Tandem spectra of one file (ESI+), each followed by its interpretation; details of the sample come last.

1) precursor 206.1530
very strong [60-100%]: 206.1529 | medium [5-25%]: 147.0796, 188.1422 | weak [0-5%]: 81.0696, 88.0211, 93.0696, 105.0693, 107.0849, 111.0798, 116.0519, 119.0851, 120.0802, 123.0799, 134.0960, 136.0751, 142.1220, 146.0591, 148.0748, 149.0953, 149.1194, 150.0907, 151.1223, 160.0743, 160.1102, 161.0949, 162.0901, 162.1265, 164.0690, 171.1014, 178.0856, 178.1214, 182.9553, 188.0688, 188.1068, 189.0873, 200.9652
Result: Neutral losses: H2O to 188.1422, C2H4 to 178.1214, C3H9N to 147.0796. Fragment formulas: 188.1422 C13H18N+, 147.0796 C10H11O+. Ion C13H20NO+, likely [M+H]+ of C13H19NO; structure open. Confidence 0.82. It comes off at 4.1 min.

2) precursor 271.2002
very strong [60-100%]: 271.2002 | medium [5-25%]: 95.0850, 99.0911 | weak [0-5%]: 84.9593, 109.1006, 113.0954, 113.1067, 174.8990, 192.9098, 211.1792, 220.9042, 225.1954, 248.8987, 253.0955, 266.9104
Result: Neutral losses: C2H4O2 to 211.1792. Ion formula probably C14H27N2O3+. Confidence 0.67. It comes off at 4.1 min.

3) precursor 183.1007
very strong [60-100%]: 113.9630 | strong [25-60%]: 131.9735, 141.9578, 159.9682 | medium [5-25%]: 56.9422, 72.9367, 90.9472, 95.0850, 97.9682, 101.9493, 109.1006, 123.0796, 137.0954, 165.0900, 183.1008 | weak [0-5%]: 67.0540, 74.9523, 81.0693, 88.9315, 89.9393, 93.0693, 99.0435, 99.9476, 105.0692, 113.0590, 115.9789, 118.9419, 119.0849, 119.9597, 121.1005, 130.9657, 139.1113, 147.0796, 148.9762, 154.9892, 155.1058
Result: Likely inorganic or metal-containing ion. Confidence 0.80. It comes off at 4.1 min.

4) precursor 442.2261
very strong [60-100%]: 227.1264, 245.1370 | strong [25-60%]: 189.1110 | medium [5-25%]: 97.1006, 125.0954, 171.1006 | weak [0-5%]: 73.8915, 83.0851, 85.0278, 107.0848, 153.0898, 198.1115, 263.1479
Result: A weak lead: MGMG 9:1;O2, C18H32O11, [M+NH4]+. Confidence 0.78. It comes off at 4.2 min.

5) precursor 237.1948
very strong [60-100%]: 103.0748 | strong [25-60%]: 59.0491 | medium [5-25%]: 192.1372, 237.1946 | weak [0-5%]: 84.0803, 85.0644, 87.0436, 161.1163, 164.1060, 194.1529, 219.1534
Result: Neutral losses: C2H7N to 192.1372. Ion formula probably C14H25N2O+. Another ion of the same compound would help confirm this. Some main peaks are unassigned, so the spectrum may be mixed. It comes off at 4.1 min.

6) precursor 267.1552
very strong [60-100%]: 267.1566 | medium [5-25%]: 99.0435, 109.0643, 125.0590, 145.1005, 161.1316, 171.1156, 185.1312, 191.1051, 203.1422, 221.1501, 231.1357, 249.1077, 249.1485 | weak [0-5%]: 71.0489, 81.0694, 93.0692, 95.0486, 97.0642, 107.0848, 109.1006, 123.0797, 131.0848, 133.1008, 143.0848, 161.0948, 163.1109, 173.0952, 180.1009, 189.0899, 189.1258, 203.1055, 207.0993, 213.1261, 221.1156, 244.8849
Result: Neutral losses: CH2O2 to 221.1501. Fragments with one fitting formula: 99.0435 C5H7O2+, 81.0694 C6H9+, 71.0489 C4H7O+. No confident formula. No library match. It comes off at 4.0 min.

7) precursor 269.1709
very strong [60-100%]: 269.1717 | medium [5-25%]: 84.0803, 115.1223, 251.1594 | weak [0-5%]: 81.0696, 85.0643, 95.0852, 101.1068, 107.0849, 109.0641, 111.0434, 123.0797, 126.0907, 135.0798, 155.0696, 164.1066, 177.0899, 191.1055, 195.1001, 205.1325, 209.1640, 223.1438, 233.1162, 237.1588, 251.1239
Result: Neutral losses: H2O to 251.1594. Formula candidates: C11H21N6O2+ (69% of fragment height). Top candidate: [M+H]+ of C11H20N6O2. Assuming C11H21N6O2+: fragment formulas: 115.1223 C6H15N2+, 84.0803 C5H10N+. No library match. It comes off at 4.1 min.

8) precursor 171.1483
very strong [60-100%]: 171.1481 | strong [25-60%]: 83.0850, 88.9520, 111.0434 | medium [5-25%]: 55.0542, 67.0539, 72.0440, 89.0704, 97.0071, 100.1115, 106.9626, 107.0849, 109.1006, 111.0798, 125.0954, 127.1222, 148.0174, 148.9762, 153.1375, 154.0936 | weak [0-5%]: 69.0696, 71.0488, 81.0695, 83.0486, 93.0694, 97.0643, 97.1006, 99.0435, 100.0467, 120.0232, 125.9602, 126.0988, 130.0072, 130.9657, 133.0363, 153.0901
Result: Neutral losses: H2O to 153.1375. Ion C9H19N2O+, likely [M+H]+ of C9H18N2O; structure open. This scan alone may not settle the call. Confidence 0.80. It comes off at 4.1 min.

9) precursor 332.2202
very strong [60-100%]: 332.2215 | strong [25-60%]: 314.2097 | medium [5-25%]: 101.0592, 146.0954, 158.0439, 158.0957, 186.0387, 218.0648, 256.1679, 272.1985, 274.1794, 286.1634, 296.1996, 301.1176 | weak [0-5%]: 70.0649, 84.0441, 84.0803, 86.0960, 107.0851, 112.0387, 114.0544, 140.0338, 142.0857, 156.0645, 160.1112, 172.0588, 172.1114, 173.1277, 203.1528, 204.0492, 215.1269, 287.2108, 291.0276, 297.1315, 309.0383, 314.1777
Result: Neutral losses: H2O to 314.2097, 2 H2O to 296.1996, C2H4O2 to 272.1985. Fragment formulas: 314.2097 C20H28NO2+, 296.1996 C20H26NO+, 158.0957 C11H12N+, 101.0592 C5H9O2+. Ion formula probably C20H30NO3+. Confidence 0.78. It comes off at 4.0 min.

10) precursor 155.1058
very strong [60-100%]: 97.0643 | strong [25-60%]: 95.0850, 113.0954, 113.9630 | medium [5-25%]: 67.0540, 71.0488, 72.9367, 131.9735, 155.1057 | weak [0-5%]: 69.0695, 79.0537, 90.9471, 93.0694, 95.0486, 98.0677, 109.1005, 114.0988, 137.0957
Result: Neutral losses: C2H2O to 113.0954, C2H4O2 to 95.0850. Ion C9H15O2+, likely [M+H]+ of C9H14O2; structure open. Confidence 0.83. It comes off at 4.1 min.
Chance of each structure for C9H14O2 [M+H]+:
non-7-ene-2,4-dione, CC=CCCC(=O)CC(C)=O, p=19%
4-methyloct-3-ene-2,7-dione, CC(=O)C=C(C)CCC(C)=O, p=11%
3-ethylideneheptane-2,6-dione, CC=C(CCC(C)=O)C(C)=O, p=8%
other, p=62%

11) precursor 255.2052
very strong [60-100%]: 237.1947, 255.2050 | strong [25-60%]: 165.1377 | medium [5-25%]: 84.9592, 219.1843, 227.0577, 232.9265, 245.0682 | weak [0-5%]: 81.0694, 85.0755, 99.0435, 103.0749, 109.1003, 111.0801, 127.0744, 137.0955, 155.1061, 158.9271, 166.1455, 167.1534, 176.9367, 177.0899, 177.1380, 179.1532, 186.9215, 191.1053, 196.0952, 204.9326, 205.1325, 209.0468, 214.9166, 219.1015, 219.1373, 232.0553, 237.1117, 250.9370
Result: Neutral losses: H2O to 237.1947, 2 H2O to 219.1843. The ion is C14H27N2O2+. This scan alone may not settle the call. Confidence 0.94. It comes off at 4.0 min.

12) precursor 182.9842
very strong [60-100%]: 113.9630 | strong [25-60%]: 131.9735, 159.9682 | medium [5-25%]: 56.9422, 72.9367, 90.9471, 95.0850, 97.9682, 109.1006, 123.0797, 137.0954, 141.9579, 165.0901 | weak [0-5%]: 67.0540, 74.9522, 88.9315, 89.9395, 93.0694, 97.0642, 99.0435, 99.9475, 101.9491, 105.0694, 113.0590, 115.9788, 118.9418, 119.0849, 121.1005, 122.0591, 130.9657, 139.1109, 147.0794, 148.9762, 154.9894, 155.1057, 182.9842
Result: Reads as iron adduct ion (FeC5H7N2O2+). Confidence 0.93. It comes off at 4.0 min.

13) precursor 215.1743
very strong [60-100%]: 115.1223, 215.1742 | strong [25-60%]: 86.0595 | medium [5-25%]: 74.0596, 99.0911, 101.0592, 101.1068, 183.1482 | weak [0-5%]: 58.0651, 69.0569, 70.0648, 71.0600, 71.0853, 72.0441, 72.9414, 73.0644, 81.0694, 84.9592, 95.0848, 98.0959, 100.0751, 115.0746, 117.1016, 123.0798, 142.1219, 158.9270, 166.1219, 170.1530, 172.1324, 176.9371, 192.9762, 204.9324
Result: Neutral losses: CH4O to 183.1482. Assigned ions: 115.1223 C6H15N2+, 101.0592 C5H9O2+, 99.0911 C5H11N2+, 86.0595 C4H8NO+. Ion C11H23N2O2+, likely [M+H]+ of C11H22N2O2; structure open. Confidence 0.89. It comes off at 4.0 min.

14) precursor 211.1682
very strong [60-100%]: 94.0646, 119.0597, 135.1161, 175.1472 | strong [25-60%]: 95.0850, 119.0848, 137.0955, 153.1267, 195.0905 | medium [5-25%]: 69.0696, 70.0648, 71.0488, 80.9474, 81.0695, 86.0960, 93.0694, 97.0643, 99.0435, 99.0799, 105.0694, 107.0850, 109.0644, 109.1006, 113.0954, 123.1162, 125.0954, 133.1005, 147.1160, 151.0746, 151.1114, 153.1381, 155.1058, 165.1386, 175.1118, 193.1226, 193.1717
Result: Neutral losses: 2 H2O to 175.1472. Ion C13H23O2+, likely [M+H]+ of C13H22O2; structure open. Confidence 0.97. It comes off at 4.0 min.

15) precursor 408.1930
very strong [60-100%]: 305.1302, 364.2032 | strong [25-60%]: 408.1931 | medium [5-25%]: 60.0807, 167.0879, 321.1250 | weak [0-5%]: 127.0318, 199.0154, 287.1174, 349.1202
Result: Neutral losses: CO2 to 364.2032. Assigned ions: 364.2032 C19H30N3O2S+, 305.1302 C16H21N2O2S+, 167.0879 C10H15S+. Ion formula probably C20H30N3O4S+. Confidence 0.85. It comes off at 4.0 min.

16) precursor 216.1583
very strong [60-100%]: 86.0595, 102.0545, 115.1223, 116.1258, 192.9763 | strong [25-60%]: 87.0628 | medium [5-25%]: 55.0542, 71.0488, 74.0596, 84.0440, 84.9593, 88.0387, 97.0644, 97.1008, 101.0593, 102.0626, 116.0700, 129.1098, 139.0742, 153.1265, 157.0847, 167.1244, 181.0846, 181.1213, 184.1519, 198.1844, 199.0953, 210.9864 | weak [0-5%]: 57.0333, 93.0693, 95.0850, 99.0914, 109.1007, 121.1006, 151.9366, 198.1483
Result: Fragments: 139.0742 C8H11O2+, 102.0545 C4H8NO2+, 101.0593 C5H9O2+, 97.1008 C7H13+, 86.0595 C4H8NO+, 74.0596 C3H8NO+. Ion formula probably C11H22NO3+. It comes off at 4.0 min.

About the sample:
Source given for the study: environmental samples
Study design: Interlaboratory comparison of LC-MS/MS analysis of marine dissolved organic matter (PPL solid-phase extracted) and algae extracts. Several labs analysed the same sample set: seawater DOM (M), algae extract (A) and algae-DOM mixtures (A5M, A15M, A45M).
Method: laboratory 30
Material: algae extract
Extract: PPL solid-phase extraction
Data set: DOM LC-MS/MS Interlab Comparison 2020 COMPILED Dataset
